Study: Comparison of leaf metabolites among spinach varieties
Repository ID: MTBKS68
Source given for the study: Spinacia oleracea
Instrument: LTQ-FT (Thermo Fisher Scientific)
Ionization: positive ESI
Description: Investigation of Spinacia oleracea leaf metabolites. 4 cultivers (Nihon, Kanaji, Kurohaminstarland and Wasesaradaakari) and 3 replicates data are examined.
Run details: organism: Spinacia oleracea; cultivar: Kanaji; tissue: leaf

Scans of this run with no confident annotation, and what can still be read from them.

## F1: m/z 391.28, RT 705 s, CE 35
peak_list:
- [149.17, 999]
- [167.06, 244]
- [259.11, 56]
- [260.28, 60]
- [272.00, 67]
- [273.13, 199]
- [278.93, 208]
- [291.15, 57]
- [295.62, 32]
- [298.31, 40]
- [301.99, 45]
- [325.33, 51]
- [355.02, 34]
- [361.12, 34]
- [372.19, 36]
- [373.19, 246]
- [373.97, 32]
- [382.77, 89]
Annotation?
Tentative composition C24H39O4+. The call may need more than this one scan.

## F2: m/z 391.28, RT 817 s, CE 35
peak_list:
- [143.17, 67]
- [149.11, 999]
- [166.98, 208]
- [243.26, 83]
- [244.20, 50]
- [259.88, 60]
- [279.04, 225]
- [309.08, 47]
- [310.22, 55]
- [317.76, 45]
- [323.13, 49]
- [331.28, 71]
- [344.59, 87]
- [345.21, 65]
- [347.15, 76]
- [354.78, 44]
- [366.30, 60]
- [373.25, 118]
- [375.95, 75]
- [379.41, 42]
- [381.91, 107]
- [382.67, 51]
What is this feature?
Tentative composition C24H39O4+. The call may need more than this one scan.

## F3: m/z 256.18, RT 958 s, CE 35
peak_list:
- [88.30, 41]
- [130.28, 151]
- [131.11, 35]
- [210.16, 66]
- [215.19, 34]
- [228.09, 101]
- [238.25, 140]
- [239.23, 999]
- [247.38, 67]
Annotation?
Tentative composition C11H22N5O2+. The call may need more than this one scan.

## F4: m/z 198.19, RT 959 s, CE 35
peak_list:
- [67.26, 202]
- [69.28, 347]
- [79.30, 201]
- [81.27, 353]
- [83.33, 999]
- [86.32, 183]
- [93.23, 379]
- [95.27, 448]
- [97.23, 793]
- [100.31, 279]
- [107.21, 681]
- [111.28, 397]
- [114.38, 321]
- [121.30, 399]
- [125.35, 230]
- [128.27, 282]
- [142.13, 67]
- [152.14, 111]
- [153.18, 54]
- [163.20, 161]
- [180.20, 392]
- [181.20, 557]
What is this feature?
Tentative composition C12H24NO+. The call may need more than this one scan.

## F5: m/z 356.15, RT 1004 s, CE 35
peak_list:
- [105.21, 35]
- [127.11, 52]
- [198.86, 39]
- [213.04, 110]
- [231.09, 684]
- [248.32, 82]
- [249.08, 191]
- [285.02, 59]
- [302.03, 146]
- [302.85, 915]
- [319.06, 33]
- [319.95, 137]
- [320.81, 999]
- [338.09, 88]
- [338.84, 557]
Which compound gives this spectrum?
Tentative composition C13H26NO10+. The call may need more than this one scan.

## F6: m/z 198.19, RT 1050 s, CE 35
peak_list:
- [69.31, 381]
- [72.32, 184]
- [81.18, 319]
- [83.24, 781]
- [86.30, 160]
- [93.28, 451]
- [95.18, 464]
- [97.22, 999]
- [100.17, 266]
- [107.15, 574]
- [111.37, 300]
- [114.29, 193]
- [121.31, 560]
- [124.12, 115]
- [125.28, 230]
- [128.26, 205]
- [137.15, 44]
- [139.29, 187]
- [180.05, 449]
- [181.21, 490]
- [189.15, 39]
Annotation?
Tentative composition C12H24NO+. The call may need more than this one scan.

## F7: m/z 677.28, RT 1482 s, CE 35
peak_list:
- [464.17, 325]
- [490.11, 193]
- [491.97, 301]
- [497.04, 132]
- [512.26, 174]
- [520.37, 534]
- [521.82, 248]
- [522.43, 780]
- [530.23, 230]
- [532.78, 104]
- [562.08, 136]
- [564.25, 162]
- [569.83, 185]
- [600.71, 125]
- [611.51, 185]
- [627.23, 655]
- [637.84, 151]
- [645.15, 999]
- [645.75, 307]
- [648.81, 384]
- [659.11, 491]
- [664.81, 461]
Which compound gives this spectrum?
Tentative composition C35H41N4O10+. The call may need more than this one scan.

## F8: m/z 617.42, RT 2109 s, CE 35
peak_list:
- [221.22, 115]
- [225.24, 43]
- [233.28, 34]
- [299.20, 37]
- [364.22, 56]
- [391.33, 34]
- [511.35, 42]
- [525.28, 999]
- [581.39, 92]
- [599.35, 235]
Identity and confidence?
Tentative composition C40H57O5+. The call may need more than this one scan.

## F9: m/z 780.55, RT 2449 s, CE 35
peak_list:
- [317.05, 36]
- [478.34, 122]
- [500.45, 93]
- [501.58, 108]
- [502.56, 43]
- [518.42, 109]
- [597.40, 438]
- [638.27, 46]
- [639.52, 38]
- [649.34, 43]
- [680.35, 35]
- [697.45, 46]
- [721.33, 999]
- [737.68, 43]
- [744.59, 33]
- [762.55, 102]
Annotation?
Tentative composition C44H79NO8P+. The call may need more than this one scan.

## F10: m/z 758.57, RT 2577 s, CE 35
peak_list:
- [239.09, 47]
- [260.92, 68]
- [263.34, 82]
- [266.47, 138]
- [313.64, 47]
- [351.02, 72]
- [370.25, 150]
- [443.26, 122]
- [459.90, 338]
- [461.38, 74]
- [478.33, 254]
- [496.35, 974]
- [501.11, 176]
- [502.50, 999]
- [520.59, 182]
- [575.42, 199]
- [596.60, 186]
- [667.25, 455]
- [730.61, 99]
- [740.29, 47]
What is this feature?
Tentative composition C42H81NO8P+. The call may need more than this one scan.
